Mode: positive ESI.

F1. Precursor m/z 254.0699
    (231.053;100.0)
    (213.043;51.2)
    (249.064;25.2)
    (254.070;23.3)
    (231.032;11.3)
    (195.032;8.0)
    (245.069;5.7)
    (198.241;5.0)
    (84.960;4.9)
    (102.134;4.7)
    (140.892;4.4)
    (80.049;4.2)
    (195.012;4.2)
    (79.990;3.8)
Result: Reads as metal adduct ion. RT = 2.7 min

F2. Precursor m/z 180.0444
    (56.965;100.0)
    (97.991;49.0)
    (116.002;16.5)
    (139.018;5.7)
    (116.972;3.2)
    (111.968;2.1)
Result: Probably not a sample metabolite as such: calcium adduct ion, CaC6H10N3O+. RT = 2.7 min

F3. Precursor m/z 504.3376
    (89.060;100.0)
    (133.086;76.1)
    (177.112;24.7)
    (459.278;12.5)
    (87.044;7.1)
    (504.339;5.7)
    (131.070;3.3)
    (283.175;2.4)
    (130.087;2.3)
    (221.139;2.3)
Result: Tentatively CCOCCOCCOCCOCCOCCOCCOCCOCCOCCOCCO (C22H46O11, [M+NH4]+). Class: Organooxygen compounds. RT = 2.8 min.
Peak formulas, by exact mass: m/z 504.339 C22H50NO11+ precursor | m/z 177.112 C8H17O4+ | m/z 133.086 C6H13O3+ | m/z 89.060 C4H9O2+ | m/z 87.044 C4H7O2+
Ranked candidates for C22H46O11 [M+NH4]+: 64% CCOCCOCCOCCOCCOCCOCCOCCOCCOCCOCCO | 3% OCCOCCOCCOCCOCCCCOCCOCCOCCOCCOCCO | 33% something else

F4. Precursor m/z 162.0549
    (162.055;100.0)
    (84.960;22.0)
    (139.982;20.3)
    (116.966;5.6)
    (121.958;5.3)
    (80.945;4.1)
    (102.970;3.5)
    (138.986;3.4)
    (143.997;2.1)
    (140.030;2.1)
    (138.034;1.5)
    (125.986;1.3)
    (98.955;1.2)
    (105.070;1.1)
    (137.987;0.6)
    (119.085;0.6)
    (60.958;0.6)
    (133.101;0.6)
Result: Probably not a sample metabolite as such: magnesium adduct ion, MgC3H12N3OS+. RT = 2.8 min

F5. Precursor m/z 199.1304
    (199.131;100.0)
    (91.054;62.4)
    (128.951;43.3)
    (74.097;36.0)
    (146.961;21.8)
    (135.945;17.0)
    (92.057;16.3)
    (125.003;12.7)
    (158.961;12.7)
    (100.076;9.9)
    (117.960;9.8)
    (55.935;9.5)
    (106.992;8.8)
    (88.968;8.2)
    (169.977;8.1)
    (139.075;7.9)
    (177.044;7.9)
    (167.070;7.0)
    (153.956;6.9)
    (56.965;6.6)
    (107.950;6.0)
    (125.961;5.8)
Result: Ion formula probably C14H16N+. What was isolated is the M+1 isotope of that ion. RT = 2.8 min

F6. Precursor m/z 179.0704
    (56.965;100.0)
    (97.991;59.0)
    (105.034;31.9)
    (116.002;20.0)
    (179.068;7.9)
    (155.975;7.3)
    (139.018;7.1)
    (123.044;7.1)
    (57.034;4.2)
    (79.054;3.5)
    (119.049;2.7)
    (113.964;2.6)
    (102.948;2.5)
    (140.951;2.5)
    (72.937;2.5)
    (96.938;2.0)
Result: Ion formula probably C10H11O3+. This spectrum alone may not be enough to confirm it. Some main peaks are unassigned, so the spectrum may be mixed. RT = 2.8 min

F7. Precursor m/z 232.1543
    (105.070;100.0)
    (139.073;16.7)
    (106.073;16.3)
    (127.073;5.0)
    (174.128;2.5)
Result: Ion formula probably C11H22NO4+. Another ion of the same compound would help confirm this. RT = 2.8 min.
Peak formulas, by exact mass: m/z 105.070 C8H9+ (C3H13NO4 lost)

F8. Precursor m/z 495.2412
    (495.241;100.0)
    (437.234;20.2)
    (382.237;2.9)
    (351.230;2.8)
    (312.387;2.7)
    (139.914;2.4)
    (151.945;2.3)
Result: Ion formula probably C20H40NaO12+. A better scan would help confirm this. RT = 2.8 min.
Peak formulas, by exact mass: m/z 495.241 C20H40NaO12+ precursor | m/z 437.234 C18H38NaO10+ (C2H2O2 lost)

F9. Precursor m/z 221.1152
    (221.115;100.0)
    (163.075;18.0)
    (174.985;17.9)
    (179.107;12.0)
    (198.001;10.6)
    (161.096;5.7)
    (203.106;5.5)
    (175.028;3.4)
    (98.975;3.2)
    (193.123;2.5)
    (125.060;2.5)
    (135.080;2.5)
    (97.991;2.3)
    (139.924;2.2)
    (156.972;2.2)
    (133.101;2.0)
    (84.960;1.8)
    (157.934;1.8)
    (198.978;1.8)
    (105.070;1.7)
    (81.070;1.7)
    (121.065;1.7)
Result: Mass differences fit H2O to 203.106. Small ions: 135.080 C9H11O+, 125.060 C7H9O2+, 105.070 C8H9+, 81.070 C6H9+. No confident formula. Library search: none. RT = 2.8 min

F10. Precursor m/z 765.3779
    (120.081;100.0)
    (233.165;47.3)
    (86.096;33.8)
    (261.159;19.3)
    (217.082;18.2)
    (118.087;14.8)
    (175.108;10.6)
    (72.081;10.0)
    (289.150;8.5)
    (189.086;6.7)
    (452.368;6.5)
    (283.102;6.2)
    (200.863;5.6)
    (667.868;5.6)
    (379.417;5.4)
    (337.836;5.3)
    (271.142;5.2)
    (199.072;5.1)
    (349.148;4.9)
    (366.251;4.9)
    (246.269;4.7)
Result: C34H53N8O12+; most likely C34H52N8O12 as [M+H]+. No structure assigned. RT = 2.8 min.
Peak formulas, by exact mass: m/z 366.251 C18H32N5O3+ | m/z 349.148 C15H25O9+ | m/z 289.150 C11H21N4O5+ | m/z 283.102 C10H19O9+ | m/z 261.159 C15H21N2O2+ | m/z 233.165 C14H21N2O+ | m/z 217.082 C8H13N2O5+ | m/z 189.086 C7H13N2O4+ | m/z 175.108 C7H15N2O3+ | m/z 120.081 C8H10N+ | m/z 118.087 C5H12NO2+ | m/z 86.096 C5H12N+ | m/z 72.081 C4H10N+

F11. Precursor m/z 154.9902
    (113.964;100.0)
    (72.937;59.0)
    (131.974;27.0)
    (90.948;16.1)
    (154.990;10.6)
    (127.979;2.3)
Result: Reads as inorganic or metal-containing ion. RT = 2.8 min

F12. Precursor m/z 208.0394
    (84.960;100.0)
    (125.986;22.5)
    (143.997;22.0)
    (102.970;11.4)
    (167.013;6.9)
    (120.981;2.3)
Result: Probably not a sample metabolite as such: calcium adduct ion, CaC7H10N3O2+. RT = 2.9 min

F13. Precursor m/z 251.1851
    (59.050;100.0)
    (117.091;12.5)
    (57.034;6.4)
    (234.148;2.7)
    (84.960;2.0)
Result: Tentatively Tetrapropylene glycol, CC(O)COC(C)COC(C)COC(C)CO (C12H26O5, [M+H]+). Class: Organooxygen compounds. RT = 2.9 min.
Peak formulas, by exact mass: m/z 117.091 C6H13O2+ (C6H14O3 lost) | m/z 59.050 C3H7O+ (C9H20O4 lost) | m/z 57.034 C3H5O+ (C9H22O4 lost)
Ranked candidates for C12H26O5 [M+H]+: 52% Tetrapropylene glycol, CC(O)COC(C)COC(C)COC(C)CO | 7% CC(O)COCC(C)OC(C)COCC(C)O | 6% 1-[2-[2-(2-hydroxypropoxy)propoxy]propoxy]propan-2-ol, CC(O)COCC(C)OCC(C)OCC(C)O | 4% 3-[3-[3-(3-hydroxypropoxy)propoxy]propoxy]propan-1-ol, OCCCOCCCOCCCOCCCO | 31% something else

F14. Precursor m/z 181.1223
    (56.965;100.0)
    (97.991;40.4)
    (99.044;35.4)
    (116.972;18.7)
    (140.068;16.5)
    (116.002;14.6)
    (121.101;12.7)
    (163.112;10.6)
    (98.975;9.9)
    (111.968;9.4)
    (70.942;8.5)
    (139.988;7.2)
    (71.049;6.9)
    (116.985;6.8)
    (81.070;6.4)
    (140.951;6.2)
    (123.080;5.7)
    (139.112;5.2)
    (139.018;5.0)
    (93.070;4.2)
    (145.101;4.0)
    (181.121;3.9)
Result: The ion is C11H17O2+. A better scan would help confirm this. Some main peaks are unassigned, so the spectrum may be mixed. RT = 2.9 min

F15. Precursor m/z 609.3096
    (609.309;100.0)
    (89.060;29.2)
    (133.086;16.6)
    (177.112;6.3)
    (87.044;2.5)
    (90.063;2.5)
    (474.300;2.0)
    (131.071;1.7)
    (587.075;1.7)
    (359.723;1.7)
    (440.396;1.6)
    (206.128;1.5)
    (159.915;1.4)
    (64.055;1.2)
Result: C26H50NaO14+; most likely C26H50O14 as [M+Na]+. No structure assigned. Another ion of the same compound would help confirm this. RT = 2.9 min.
Peak formulas, by exact mass: m/z 609.309 C26H50NaO14+ precursor | m/z 177.112 C8H17O4+ | m/z 133.086 C6H13O3+ | m/z 131.071 C6H11O3+ | m/z 89.060 C4H9O2+ | m/z 87.044 C4H7O2+

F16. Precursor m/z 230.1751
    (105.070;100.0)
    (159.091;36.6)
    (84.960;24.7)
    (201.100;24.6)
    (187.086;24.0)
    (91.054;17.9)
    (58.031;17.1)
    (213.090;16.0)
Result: Ion formula probably C12H24NO3+. RT = 2.9 min

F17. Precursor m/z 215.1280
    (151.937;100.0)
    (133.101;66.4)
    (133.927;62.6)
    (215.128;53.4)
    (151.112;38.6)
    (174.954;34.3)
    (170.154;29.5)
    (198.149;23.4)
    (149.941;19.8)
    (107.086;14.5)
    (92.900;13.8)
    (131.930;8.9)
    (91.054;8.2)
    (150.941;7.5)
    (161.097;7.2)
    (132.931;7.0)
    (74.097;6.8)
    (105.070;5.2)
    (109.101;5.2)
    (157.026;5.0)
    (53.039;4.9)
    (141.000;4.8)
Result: Ion formula probably C11H19O4+. Some main peaks are unassigned, so the spectrum may be mixed. RT = 2.9 min

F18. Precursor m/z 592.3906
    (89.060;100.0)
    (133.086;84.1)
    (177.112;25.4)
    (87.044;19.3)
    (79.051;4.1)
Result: C26H58NO13+; most likely C26H54O13 as [M+NH4]+. No structure assigned. Class: Organooxygen compounds. RT = 3.0 min.
Peak formulas, by exact mass: m/z 177.112 C8H17O4+ | m/z 133.086 C6H13O3+ | m/z 89.060 C4H9O2+ | m/z 87.044 C4H7O2+
Ranked candidates for C26H54O13 [M+NH4]+: 16% CCOCCOCCOCCOCCOCCOCCOCCOCCOCCOCCOCCOCCO | 9% OCCOCCOCCOCCOCCOCCCCOCCOCCOCCOCCOCCOCCO | 75% something else

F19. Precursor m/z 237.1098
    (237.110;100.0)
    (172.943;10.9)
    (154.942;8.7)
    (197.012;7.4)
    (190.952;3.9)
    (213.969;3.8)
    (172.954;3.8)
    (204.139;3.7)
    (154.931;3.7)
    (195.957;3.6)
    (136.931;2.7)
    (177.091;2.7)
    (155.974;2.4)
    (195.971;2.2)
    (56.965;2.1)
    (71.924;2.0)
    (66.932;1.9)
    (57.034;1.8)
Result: Ion formula probably C11H18NaO4+. Another ion of the same compound would help confirm this. RT = 3.0 min

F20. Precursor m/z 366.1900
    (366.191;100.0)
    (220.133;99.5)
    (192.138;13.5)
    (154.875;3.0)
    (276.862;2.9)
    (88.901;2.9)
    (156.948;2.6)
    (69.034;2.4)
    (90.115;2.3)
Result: Ion formula probably C19H28NO6+. A better scan would help confirm this. RT = 3.0 min.
Peak formulas, by exact mass: m/z 366.191 C19H28NO6+ precursor | m/z 220.133 C13H18NO2+ (C6H10O4 lost) | m/z 192.138 C12H18NO+ (C7H10O5 lost)

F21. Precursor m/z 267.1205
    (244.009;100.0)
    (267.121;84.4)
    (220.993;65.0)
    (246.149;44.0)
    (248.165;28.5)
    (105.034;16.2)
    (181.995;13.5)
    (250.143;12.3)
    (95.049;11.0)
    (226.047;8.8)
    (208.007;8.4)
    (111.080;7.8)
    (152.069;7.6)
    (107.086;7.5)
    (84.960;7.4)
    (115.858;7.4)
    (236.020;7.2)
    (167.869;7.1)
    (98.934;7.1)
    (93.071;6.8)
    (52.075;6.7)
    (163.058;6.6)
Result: The ion is C12H20NaO5+. Another ion of the same compound would help confirm this. Some main peaks are unassigned, so the spectrum may be mixed. RT = 3.0 min

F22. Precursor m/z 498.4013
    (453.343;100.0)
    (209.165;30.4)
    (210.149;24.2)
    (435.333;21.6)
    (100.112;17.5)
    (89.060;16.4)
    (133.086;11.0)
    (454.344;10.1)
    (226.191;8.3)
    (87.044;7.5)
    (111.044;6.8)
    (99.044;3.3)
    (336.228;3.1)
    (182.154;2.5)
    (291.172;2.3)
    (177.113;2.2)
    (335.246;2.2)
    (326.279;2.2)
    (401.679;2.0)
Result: Ion formula probably C26H52N5O4+. RT = 3.0 min.
Peak formulas, by exact mass: m/z 453.343 C24H45N4O4+ (C2H7N lost) | m/z 435.333 C24H43N4O3+ (C2H9NO lost) | m/z 226.191 C12H24N3O+ | m/z 210.149 C12H20NO2+ | m/z 209.165 C12H21N2O+ | m/z 111.044 C6H7O2+ | m/z 100.112 C6H14N+ | m/z 87.044 C4H7O2+
Ranked candidates for C26H48N4O4 [M+NH4]+: 17% O=C1CCCCCCC(=O)NCCCCCCNC(=O)CCCCC(=O)NCCCCCCN1 (in silico) | 83% something else

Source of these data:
Sample origin: Mus musculus
Instrument: Q Exactive
Strain: C57BL/6N
Method: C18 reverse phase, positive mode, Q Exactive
Treatment: sleep deprivation
Extract: methanol-water (4:1)
Material: serum
Title: ONR Primary - plasma
Tags: sleep, GNPS, plasma, metabolomics
Accession: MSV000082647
